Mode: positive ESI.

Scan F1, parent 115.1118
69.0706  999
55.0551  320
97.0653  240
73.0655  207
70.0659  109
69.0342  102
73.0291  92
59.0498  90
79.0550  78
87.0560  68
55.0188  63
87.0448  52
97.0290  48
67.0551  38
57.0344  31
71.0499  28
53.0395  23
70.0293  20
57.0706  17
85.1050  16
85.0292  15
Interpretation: Losses from the precursor: C3H6 to 73.0655, C2H6O to 69.0706. Low-mass fragments fit 73.0655 C4H9O+, 70.0659 C4H8N+, 69.0706 C5H9+, 59.0498 C3H7O+, 55.0551 C4H7+. Formula: undetermined. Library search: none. It comes off at 0.2 min.

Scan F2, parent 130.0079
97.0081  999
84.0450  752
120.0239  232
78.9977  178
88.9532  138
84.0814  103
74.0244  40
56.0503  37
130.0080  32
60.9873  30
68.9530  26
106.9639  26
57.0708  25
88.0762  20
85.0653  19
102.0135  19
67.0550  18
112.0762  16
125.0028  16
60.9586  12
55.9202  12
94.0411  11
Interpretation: Formula: undetermined. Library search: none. It comes off at 7.5 min.

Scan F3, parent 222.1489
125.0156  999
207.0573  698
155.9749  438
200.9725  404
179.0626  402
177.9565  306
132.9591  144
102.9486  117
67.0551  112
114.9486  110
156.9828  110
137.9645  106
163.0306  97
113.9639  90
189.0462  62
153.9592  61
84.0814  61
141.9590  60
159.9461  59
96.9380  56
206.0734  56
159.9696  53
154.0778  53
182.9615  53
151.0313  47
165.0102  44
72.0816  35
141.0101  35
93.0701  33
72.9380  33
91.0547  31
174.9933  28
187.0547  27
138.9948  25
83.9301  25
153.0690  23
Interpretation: Low-mass fragments fit 84.0814 C5H10N+, 67.0551 C5H7+. Formula: undetermined. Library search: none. It comes off at 2.1 min.

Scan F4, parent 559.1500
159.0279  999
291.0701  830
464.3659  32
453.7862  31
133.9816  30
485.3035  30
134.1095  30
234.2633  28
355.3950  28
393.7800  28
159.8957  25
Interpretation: Tentatively Inosine, O=c1nc[nH]c2c1ncn2C1OC(CO)C(O)C1O (C10H12N4O5, [2M+Na]+). Another ion of the same compound would help confirm this. Confidence 0.63. It comes off at 0.4 min.

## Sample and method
Instrument: Q Exactive Plus
Study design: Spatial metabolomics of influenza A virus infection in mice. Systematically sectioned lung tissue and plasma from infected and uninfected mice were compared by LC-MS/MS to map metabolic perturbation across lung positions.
This injection: method: C8 reverse phase, positive polarity, ddMS2, Q Exactive Plus; run type: pooled QC
Project: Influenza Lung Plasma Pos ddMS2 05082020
